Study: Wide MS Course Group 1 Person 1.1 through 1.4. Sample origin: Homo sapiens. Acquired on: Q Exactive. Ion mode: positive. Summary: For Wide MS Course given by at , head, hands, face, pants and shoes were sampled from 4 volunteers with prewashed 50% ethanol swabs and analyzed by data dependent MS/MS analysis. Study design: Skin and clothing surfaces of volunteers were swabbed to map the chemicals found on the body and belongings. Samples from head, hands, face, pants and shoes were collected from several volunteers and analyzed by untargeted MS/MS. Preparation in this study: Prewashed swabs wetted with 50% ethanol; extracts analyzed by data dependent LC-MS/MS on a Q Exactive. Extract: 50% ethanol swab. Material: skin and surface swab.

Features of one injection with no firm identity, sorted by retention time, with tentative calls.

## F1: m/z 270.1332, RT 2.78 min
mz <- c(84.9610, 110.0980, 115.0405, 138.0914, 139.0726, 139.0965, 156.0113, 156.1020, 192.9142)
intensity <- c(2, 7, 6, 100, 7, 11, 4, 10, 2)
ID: Losses from the precursor: C5H8O4 to 138.0914. Tentative formulas, best first: C13H20NO5+, score 0.53. If C13H20NO5+: peaks explained: 156.1020 C8H14NO2+, 138.0914 C8H12NO+. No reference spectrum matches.

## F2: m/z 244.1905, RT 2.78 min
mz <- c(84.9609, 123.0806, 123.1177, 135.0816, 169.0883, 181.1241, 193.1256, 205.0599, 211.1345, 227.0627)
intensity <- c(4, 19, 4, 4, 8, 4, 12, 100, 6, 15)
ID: Ion formula probably C13H26NO3+. Some main peaks are unassigned, so the spectrum may be mixed.

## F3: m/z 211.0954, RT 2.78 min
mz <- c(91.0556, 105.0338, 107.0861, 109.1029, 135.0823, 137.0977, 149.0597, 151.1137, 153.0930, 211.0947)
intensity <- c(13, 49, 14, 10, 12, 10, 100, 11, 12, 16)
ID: Ion C11H15O4+, likely [M+H]+ of C11H14O4; structure open. Likely class: Benzene and substituted derivatives. This scan alone may not settle the call.
Possible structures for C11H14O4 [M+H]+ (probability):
2-(2-Hydroxyethoxy)ethyl benzoate, O=C(OCCOCCO)c1ccccc1 (0.45)
something else (0.55)
Peaks:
m/z 105.0338 C7H5O+
m/z 107.0861 C8H11+
m/z 149.0597 C9H9O2+ (loss of C2H6O2)
m/z 211.0947 precursor

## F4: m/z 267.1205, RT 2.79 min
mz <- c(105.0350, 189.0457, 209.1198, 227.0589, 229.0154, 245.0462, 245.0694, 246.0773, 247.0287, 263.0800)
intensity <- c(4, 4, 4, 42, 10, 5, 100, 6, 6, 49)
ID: Ion formula probably C12H20NaO5+. This scan alone may not settle the call. Some main peaks are unassigned, so the spectrum may be mixed.

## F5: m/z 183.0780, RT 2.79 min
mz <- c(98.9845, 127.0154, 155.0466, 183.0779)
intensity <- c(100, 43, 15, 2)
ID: [M+H]+ of C6H15O4P; probably Triethyl phosphate, CCOP(=O)(OCC)OCC or a near isomer. Likely class: Organic phosphoric acids and derivatives.
Possible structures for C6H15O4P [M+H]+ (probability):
Triethyl phosphate, CCOP(=O)(OCC)OCC (0.49)
something else (0.51)
Peaks:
m/z 98.9845 H4O4P+ (loss of C6H12)
m/z 127.0154 C2H8O4P+ (loss of C4H8)
m/z 155.0466 C4H12O4P+ (loss of C2H4)
m/z 183.0779 precursor

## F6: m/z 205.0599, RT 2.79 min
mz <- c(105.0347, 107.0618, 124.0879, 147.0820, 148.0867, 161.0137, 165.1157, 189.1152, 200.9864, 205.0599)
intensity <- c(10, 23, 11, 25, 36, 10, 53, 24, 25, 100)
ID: Composition C6H15NaO4P+; not identified further. Another ion of the same compound would help confirm this. Some main peaks are unassigned, so the spectrum may be mixed.

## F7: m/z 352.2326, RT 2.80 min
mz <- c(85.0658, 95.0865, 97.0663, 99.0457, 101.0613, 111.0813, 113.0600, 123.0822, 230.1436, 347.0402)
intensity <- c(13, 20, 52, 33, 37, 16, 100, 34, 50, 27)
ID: Ion C16H34NO7+, likely [M+NH4]+ of C16H30O7; structure open. Some main peaks are unassigned, so the spectrum may be mixed.

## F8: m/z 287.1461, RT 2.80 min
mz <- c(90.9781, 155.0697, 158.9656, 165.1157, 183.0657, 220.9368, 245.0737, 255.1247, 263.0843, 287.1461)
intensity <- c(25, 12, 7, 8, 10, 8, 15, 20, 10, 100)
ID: Formula: undetermined. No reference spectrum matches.

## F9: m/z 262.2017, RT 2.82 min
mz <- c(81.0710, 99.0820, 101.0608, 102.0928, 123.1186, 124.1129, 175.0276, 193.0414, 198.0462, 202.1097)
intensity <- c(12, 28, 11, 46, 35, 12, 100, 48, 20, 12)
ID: Ion formula probably C13H28NO4+. This scan alone may not settle the call. Some main peaks are unassigned, so the spectrum may be mixed.

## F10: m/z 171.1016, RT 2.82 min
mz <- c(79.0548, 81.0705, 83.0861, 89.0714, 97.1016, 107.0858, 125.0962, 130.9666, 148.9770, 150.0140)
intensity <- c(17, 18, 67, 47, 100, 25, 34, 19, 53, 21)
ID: Ion C9H15O3+, likely [M+H]+ of C9H14O3; structure open.
Peaks:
m/z 79.0548 C6H7+ (loss of C3H8O3)
m/z 81.0705 C6H9+ (loss of C3H6O3)
m/z 83.0861 C6H11+ (loss of C3H4O3)
m/z 97.1016 C7H13+ (loss of C2H2O3)
m/z 107.0858 C8H11+ (loss of CH2O2 + H2O)
m/z 125.0962 C8H13O+ (loss of CH2O2)

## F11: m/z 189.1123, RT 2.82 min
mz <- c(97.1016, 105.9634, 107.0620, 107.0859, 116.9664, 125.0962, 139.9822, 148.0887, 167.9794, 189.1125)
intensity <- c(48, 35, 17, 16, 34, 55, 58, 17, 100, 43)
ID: Ion formula probably C9H17O4+. Some main peaks are unassigned, so the spectrum may be mixed.

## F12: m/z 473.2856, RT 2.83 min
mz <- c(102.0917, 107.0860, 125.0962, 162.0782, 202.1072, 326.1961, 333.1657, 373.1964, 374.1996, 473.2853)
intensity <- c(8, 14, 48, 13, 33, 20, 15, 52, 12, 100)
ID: By mass alone: 162.0782 C7H8N5+, 125.0962 C8H13O+, 107.0860 C8H11+, 102.0917 C5H12NO+. Tentative formulas, best first: C23H41N2O8+, score 0.29. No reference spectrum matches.

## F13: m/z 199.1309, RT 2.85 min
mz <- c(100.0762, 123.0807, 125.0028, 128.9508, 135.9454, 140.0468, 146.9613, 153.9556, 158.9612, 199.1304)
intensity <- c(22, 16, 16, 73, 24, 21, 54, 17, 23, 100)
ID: By mass alone: 123.0807 C8H11O+. Formula: undetermined. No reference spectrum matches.

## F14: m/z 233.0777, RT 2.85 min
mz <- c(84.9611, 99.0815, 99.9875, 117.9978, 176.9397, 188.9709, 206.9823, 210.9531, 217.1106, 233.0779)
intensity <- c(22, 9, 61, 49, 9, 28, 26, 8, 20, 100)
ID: Composition C11H14NaO4+; not identified further. Another ion of the same compound would help confirm this. Some main peaks are unassigned, so the spectrum may be mixed.

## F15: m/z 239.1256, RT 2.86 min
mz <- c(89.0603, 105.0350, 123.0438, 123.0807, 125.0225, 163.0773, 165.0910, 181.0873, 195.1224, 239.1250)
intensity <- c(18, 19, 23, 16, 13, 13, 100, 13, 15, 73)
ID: Ion formula probably C11H20NaO4+. The call may need more than this one scan.
Peaks:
m/z 89.0603 C4H9O2+
m/z 123.0438 C7H7O2+
m/z 123.0807 C8H11O+
m/z 165.0910 C10H13O2+ (loss of CH7NaO2)
m/z 239.1250 precursor

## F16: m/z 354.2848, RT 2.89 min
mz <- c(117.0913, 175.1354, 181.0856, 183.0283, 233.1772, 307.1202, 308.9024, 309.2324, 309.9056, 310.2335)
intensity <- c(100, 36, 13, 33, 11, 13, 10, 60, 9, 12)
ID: Composition C17H40NO6+; not identified further. This scan alone may not settle the call.

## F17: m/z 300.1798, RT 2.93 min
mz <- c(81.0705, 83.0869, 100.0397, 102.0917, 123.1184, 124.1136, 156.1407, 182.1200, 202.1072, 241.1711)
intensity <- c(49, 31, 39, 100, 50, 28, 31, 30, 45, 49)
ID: Ion formula probably C15H26NO5+. This scan alone may not settle the call.

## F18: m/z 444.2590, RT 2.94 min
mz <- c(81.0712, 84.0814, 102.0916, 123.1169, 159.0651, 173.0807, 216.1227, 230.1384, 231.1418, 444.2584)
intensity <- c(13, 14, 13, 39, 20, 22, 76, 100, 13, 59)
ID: Ion formula probably C22H38NO8+.
Possible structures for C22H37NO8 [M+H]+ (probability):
CCOC(=O)CCC(=O)OCCN1C(C)(C)CC(OC(=O)CCC(=O)OC)CC1(C)C (in silico) (0.12)
something else (0.88)
Peaks:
m/z 84.0814 C5H10N+
m/z 102.0916 C5H12NO+
m/z 123.1169 C9H15+
m/z 159.0651 C7H11O4+
m/z 173.0807 C8H13O4+
m/z 216.1227 C10H18NO4+
m/z 230.1384 C11H20NO4+
m/z 444.2584 precursor

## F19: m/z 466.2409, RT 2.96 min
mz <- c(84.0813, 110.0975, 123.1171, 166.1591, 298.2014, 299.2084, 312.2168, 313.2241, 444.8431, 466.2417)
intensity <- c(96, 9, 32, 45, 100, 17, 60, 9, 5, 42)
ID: By mass alone: 166.1591 C11H20N+, 123.1171 C9H15+, 84.0813 C5H10N+. Commonly read as 84.0813 (lysine or pipecolate immonium), though other structures fit. Tentative formulas, best first: C22H37NNaO8+, score 0.29. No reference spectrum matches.

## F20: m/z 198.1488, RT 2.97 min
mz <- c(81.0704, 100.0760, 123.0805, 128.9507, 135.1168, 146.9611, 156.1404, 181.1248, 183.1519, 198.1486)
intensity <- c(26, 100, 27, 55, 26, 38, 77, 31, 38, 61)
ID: Ion C11H20NO2+, likely [M+H]+ of C11H19NO2; structure open.

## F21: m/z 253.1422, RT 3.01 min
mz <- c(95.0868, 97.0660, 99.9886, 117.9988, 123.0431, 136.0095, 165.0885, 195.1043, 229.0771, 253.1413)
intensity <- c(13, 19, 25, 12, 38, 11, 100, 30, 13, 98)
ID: Formula: undetermined. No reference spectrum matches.

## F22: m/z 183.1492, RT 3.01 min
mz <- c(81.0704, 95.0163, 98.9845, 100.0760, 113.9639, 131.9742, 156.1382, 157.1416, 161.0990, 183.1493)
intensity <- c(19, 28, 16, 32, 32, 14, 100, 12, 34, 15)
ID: Ion C10H19N2O+, likely [M+H]+ of C10H18N2O; structure open.
Peaks:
m/z 81.0704 C6H9+
m/z 100.0760 C5H10NO+ (loss of C5H9N)
m/z 156.1382 C9H18NO+ (loss of HCN)
m/z 183.1493 precursor

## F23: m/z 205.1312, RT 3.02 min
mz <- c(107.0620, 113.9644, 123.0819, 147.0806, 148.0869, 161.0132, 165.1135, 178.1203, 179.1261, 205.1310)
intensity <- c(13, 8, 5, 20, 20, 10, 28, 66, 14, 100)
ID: Ion formula probably C10H18N2NaO+. This scan alone may not settle the call.
Peaks:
m/z 178.1203 C9H17NNaO+ (loss of HCN)
m/z 205.1310 precursor

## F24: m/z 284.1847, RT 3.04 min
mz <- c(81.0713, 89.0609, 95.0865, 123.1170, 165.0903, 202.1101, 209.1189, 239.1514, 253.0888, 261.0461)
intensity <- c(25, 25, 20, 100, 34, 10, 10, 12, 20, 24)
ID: Ion formula probably C15H26NO4+. The call may need more than this one scan.
Peaks:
m/z 95.0865 C7H11+
m/z 123.1170 C9H15+
m/z 239.1514 C13H21NO3+•

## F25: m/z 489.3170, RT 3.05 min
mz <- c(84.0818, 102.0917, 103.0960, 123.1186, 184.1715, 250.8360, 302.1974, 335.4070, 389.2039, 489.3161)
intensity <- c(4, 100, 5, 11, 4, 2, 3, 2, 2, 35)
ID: By mass alone: 102.0917 C5H12NO+. Tentative formulas, best first: C24H45N2O8+, score 0.21. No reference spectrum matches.

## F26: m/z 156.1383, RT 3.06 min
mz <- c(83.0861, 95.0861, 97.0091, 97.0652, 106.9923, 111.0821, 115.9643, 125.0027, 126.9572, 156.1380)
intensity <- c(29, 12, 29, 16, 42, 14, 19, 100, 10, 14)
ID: Composition C9H18NO+; not identified further. This scan alone may not settle the call. Some main peaks are unassigned, so the spectrum may be mixed.

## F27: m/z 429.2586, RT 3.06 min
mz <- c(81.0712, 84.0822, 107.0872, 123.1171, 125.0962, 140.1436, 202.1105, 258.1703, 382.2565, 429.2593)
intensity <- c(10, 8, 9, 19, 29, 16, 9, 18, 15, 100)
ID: By mass alone: 140.1436 C9H18N+, 125.0962 C8H13O+, 123.1171 C9H15+. Formula: undetermined. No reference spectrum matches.

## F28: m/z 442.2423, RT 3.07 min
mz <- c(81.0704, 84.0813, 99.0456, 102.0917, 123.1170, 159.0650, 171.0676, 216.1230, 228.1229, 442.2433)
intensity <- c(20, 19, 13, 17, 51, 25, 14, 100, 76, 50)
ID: By mass alone: 123.1170 C9H15+, 102.0917 C5H12NO+, 84.0813 C5H10N+, 81.0704 C6H9+. Commonly read as 84.0813 (lysine or pipecolate immonium), though other structures fit. Formula: undetermined. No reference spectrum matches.

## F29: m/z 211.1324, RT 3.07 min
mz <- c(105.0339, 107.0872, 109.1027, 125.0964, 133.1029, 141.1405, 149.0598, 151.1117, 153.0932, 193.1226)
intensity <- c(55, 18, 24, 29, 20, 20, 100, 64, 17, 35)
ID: Ion C12H19O3+, likely [M+H]+ of C12H18O3; structure open. This scan alone may not settle the call.
Peaks:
m/z 105.0339 C7H5O+
m/z 125.0964 C8H13O+ (loss of C4H6O2)
m/z 149.0598 C9H9O2+ (loss of C3H10O)
m/z 151.1117 C10H15O+ (loss of C2H4O2)
m/z 193.1226 C12H17O2+ (loss of H2O)

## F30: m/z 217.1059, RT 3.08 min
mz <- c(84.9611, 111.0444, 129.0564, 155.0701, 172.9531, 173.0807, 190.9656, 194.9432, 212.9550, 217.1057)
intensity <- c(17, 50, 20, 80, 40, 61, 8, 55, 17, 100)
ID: Ion formula probably C9H14N4NaO+. The call may need more than this one scan.

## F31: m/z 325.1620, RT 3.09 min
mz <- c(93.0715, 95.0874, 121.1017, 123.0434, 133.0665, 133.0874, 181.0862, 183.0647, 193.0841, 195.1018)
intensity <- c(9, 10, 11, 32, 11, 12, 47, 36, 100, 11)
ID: By mass alone: 121.1017 C9H13+. Formula: undetermined. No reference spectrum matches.

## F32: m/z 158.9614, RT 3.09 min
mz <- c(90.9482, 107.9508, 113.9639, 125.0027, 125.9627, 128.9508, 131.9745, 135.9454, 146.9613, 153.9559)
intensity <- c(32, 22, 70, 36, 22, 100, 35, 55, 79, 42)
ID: Likely inorganic or metal-containing ion.

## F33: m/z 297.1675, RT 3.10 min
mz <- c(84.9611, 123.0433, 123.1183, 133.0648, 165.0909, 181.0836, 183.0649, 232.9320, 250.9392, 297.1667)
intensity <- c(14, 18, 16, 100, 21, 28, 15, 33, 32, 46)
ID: Ion formula probably C14H26NaO5+. Another ion of the same compound would help confirm this.

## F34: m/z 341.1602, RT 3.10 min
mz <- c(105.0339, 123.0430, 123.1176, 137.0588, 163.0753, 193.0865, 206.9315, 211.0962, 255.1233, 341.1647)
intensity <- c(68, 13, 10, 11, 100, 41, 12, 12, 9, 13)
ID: By mass alone: 123.1176 C9H15+. Tentative formulas, best first: C17H25O7+, score 0.41; C18H21N4O3+, score 0.16. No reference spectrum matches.
